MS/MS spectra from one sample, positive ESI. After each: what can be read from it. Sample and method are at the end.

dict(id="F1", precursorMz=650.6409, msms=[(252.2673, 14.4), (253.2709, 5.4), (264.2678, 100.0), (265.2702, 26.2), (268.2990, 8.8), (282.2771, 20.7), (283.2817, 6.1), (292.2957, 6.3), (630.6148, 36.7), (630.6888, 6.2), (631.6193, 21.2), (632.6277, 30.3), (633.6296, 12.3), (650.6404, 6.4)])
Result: Likely the lipid Cer 42:1;O2 (C42H83NO3, [M+H]+). It comes off at 867 s.
Fragment ions: 252.2673 = C17H34N+ | 264.2678 = C18H34N+ | 268.2990 = C18H38N+ | 282.2771 = C18H36NO+ | 632.6277 = C42H82NO2+ loss of H2O | 650.6404 = C42H84NO3+ (precursor)

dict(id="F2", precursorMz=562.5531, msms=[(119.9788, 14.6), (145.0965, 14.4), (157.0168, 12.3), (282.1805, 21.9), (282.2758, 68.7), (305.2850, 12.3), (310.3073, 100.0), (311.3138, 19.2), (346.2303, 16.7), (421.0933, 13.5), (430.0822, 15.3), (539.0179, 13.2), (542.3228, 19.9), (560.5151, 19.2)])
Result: Candidate ion formulas, none certain: C37H72NO2+ (33% of fragment height). It comes off at 836 s.

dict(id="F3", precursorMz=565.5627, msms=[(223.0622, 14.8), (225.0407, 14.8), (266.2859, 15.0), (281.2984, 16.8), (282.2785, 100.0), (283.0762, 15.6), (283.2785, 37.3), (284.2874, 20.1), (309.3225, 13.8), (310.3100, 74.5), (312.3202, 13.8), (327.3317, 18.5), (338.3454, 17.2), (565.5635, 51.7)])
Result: Unknown. It comes off at 825 s.

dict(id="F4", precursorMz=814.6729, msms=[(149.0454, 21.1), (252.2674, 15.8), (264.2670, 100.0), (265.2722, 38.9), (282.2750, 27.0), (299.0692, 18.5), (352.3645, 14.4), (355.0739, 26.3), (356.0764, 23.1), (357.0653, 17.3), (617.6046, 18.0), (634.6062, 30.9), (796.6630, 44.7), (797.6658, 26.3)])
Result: A weak lead: HexCer 41:1;O3, C47H91NO9, [M+H]+. It comes off at 861 s.
Fragment ions: 149.0454 = C5H9O5+ | 252.2674 = C17H34N+ | 264.2670 = C18H34N+ | 617.6046 = C45H77+ | 634.6062 = C41H80NO3+ | 796.6630 = C47H90NO8+ loss of H2O

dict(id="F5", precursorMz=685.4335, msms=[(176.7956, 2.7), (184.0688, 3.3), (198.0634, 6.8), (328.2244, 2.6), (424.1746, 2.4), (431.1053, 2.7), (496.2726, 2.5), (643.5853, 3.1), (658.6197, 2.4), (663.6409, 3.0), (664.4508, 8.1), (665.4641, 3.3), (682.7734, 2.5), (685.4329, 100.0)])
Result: Tentative composition C42H63NaO4P+. This ion alone may not settle the call. It comes off at 826 s.

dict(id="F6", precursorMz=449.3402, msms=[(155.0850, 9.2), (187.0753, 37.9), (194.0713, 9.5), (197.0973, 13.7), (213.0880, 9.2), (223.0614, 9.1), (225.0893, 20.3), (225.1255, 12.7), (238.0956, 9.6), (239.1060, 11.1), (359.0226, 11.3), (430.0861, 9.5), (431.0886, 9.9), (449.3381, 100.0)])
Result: No annotation. It comes off at 839 s.

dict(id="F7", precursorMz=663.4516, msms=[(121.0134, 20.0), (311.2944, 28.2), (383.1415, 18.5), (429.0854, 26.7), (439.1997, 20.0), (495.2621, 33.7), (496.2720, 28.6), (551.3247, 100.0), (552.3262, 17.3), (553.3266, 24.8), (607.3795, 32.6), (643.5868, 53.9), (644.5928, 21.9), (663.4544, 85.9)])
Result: Tentative composition C42H64O4P+. This scan alone may not settle the call. It comes off at 866 s.

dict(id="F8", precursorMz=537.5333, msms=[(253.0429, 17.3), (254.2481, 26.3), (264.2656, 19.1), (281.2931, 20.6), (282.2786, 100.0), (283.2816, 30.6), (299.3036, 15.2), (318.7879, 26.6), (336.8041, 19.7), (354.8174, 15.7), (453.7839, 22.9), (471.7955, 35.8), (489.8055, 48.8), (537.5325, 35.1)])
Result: Tentative composition C34H69N2O2+. This scan alone may not settle the call. Some main peaks are unassigned, so the spectrum may be mixed. It comes off at 833 s.

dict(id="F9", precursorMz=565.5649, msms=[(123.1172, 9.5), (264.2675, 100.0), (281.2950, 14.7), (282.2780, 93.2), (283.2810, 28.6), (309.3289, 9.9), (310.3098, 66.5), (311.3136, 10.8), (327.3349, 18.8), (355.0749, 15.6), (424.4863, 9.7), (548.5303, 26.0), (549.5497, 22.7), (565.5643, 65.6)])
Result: [M+H]+ of C36H72N2O2; a weak lead is N-[2-(hexadecanoylamino)ethyl]octadecanamide, CCCCCCCCCCCCCCCCCC(=O)NCCNC(=O)CCCCCCCCCCCCCCC or something close to it. This scan alone may not settle the call. It comes off at 860 s.
Chance of each structure for C36H72N2O2 [M+H]+: N-[2-(hexadecanoylamino)ethyl]octadecanamide, CCCCCCCCCCCCCCCCCC(=O)NCCNC(=O)CCCCCCCCCCCCCCC, p=0.64 | not listed, p=0.36
Fragment ions: 123.1172 = C9H15+ | 264.2675 = C18H34N+ | 281.2950 = C18H37N2+ | 282.2780 = C18H36NO+ | 309.3289 = C20H41N2+ | 310.3098 = C20H40NO+ | 327.3349 = C20H43N2O+ | 424.4863 = C29H62N+ | 565.5643 = C36H73N2O2+ (precursor)

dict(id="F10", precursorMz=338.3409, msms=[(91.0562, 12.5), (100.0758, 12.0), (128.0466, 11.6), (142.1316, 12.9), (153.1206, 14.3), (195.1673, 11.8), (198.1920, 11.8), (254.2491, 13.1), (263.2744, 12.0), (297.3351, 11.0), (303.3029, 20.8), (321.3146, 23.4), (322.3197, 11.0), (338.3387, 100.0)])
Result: Precursor loses NH3 to 321.3146, H2O + NH3 to 303.3029. It comes off at 832 s.

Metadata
Source given for the study: mixed oral bacterial isolates
Instrument: maXis
Material: biofilm extract
Medium: SHI medium with sucrose
Project: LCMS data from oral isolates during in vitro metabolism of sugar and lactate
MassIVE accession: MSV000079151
